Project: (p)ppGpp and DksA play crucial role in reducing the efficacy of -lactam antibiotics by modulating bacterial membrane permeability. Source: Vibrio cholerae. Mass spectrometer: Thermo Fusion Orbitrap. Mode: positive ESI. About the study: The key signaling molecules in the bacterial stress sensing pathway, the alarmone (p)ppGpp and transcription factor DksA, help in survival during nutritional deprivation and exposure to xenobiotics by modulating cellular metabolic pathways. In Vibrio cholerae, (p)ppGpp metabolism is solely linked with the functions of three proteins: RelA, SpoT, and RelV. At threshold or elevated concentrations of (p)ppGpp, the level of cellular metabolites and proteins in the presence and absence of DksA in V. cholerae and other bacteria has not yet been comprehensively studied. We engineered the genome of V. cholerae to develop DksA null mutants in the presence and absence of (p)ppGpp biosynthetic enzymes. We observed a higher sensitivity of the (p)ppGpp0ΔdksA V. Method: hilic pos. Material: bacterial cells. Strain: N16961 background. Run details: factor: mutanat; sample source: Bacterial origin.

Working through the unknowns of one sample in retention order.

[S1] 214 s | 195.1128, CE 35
92.0973 : 5
96.1276 : 5
107.0428 : 5
108.0813 : 7 <C7H10N+ (C3H5NO2 lost)>
117.8777 : 5
136.1001 : 25 <C8H12N2+•>
150.0037 : 6
195.1135 : 100 <C10H15N2O2+ (precursor)>
What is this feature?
Ion formula probably C10H15N2O2+. Confidence 0.78.

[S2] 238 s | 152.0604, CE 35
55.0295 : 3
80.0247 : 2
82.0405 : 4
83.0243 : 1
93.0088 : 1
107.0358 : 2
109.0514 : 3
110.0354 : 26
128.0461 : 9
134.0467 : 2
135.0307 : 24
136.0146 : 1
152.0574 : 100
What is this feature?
Unassigned.

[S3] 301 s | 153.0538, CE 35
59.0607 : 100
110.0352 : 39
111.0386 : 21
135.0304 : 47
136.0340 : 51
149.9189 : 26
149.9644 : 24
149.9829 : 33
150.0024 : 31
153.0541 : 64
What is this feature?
Unassigned. The spectrum may be mixed.

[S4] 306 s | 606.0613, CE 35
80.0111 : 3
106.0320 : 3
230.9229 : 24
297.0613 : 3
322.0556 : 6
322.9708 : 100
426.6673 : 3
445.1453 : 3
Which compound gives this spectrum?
Likely inorganic or metal-containing ion. Confidence 0.65.

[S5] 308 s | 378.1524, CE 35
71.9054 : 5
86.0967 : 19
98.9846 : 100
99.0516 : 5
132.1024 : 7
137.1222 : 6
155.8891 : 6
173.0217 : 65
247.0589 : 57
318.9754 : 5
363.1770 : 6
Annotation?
Candidate ion formulas, none certain: C12H29NO10P+ (70% of fragment height); C17H25NNaO7+ (70% of fragment height). Assuming C12H29NO10P+: fragments: 247.0589 C6H16O8P+, 173.0217 C3H10O6P+, 132.1024 C6H14NO2+, 98.9846 H4O4P+, 86.0967 C5H12N+.

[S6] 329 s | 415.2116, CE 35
59.0607 : 9
66.9630 : 9
72.9241 : 8
99.0016 : 8
112.8962 : 26
114.8932 : 26
119.0862 : 100 <C9H11+>
135.0807 : 11 <C9H11O+>
198.1697 : 8
216.1025 : 7
259.2053 : 8
277.3275 : 9
318.9747 : 9
379.9077 : 8
Best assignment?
Ion formula probably C24H31O6+. Confidence 0.73.
Structure candidates, most likely first: 0.18 Dimethyldibenzylidene sorbitol, Cc1ccc(C2OC3COC(c4ccc(C)c(C)c4)OC3C(C(O)CO)O2)cc1C as [M+H]+; 0.09 CCc1ccc(C2OC3COC(c4ccc(CC)cc4)OC3C(C(O)CO)O2)cc1 as [M+H]+; 0.07 Schizandrin, COc1cc2c(c(OC)c1OC)-c1c(cc(OC)c(OC)c1OC)CC(C)(O)C(C)C2 as [M+H-H2O]+; 0.66 something else

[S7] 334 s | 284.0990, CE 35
51.1437 : 5
54.1826 : 4
60.7574 : 5
62.4713 : 4
69.1882 : 5
71.8749 : 5
78.5498 : 4
98.2695 : 4
152.0573 : 100 <C5H6N5O+>
190.9968 : 4
196.9275 : 5
205.4040 : 4
Best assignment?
Composition C10H14N5O5+; not identified further. Confidence 0.95.
Structure candidates for C10H13N5O5 [M+H]+, most likely first: 0.37 Guanosine, Nc1nc2c(ncn2C2OC(CO)C(O)C2O)c(=O)[nH]1; 0.05 Crotonoside, Nc1nc(O)nc2c1ncn2C1OC(CO)C(O)C1O; 0.58 something else

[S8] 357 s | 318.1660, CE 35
72.0812 : 100 <C4H10N+>
84.0448 : 25 <C4H6NO+>
86.0603 : 50 <C4H8NO+>
86.0969 : 68 <C5H12N+>
102.0554 : 22 <C4H8NO2+>
112.8963 : 31
122.0716 : 52 <C6H8N3+>
143.1183 : 90 <C7H15N2O+>
146.0817 : 40 <C6H12NO3+>
148.0609 : 50 <C5H10NO4+>
150.0667 : 17
161.8172 : 13
168.0773 : 51 <C7H10N3O2+>
171.1134 : 23 <C8H15N2O2+>
182.9829 : 15
183.1131 : 14 <C9H15N2O2+>
201.0884 : 14 <C8H13N2O4+>
Identity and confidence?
C13H24N3O6+; most likely C13H23N3O6 as [M+H]+. No structure assigned. Class: Polypeptides. This scan alone may not settle the call. Confidence 0.93.
Structure candidates for C13H23N3O6 [M+H]+, most likely first: 0.43 Ala-Val-Glu, CC(N)C(=O)NC(C(=O)NC(CCC(=O)O)C(=O)O)C(C)C; 0.57 something else

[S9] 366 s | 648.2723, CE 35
126.0552 : 16 <C6H8NO2+>
128.0712 : 100 <C6H10NO2+>
138.0555 : 71 <C7H8NO2+>
144.0658 : 17 <C6H10NO3+>
168.0661 : 25 <C8H10NO3+>
173.0928 : 39 <C7H13N2O3+>
174.0763 : 9 <C7H12NO4+>
186.0768 : 25 <C8H12NO4+>
191.1033 : 96 <C7H15N2O4+>
193.0976 : 8 <C10H13N2O2+>
257.1144 : 15 <C11H17N2O5+>
301.1405 : 34 <C13H21N2O6+>
302.1358 : 15 <C12H20N3O6+>
320.1466 : 65 <C12H22N3O7+>
329.1361 : 13 <C14H21N2O7+>
444.9683 : 21
463.2052 : 46
648.2748 : 91 <C26H42N5O14+ (precursor)>
What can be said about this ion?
C26H42N5O14+; most likely C26H41N5O14 as [M+H]+. No structure assigned. Confidence 0.79.
Structure candidates, most likely first: 0.21 CC(=O)NC1C2OCC(O2)C(O)C1OC(C)C(=O)NC(C)C(=O)NC(CCC(=O)NC(CCCC(N)C(=O)O)C(=O)O)C(=O)O as [M+H]+; 0.13 CC(=O)NC1C(O)OC(CO)C(O)C1OC(C)C(=O)NC(C)C(=O)NC(CCC(=O)NC(CCCC(N)C(=O)O)C(=O)O)C(=O)O as [M+H-H2O]+; 0.66 something else

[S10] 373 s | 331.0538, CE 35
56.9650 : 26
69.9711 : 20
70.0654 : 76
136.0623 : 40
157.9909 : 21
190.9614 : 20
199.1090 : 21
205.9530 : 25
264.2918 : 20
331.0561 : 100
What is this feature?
Ion formula probably C10H16KN2O8+. This ion alone may not settle the call.

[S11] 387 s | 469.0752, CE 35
153.8920 : 19
174.8965 : 25
182.0691 : 20 <C8H10N2O3+•>
197.0397 : 17
254.0198 : 100
274.0141 : 18
Annotation?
Ion formula probably C10H28KN2O12P2+. This ion alone may not settle the call. Confidence 0.81.

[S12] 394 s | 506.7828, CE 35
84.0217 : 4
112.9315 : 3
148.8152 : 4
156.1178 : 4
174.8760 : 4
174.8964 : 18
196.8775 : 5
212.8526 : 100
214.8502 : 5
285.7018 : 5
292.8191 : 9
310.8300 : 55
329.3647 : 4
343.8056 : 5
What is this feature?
Likely inorganic or metal-containing ion. Confidence 0.65.

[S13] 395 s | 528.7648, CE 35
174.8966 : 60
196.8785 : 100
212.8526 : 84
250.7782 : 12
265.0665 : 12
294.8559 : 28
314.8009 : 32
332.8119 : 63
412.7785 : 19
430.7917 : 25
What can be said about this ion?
Likely inorganic or metal-containing ion. Confidence 0.65.

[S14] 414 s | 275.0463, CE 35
57.0337 : 2
57.0703 : 46 <C4H9+>
59.0495 : 100 <C3H7O+>
69.0701 : 4
71.0860 : 42 <C5H11+>
85.1017 : 34 <C6H13+>
117.0915 : 4 <C6H13O2+>
Best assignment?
C8H16KN2O4S+; most likely C8H16N2O4S as [M+K]+. No structure assigned. Class: Carboxylic acids and derivatives. This ion alone may not settle the call. Confidence 0.89. The spectrum may be mixed.

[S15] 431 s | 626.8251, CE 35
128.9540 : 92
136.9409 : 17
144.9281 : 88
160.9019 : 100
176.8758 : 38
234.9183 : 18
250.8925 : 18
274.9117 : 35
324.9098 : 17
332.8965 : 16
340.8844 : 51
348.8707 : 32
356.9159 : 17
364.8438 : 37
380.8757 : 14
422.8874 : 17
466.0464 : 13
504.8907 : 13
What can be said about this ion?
Likely inorganic or metal-containing ion. Confidence 0.65.
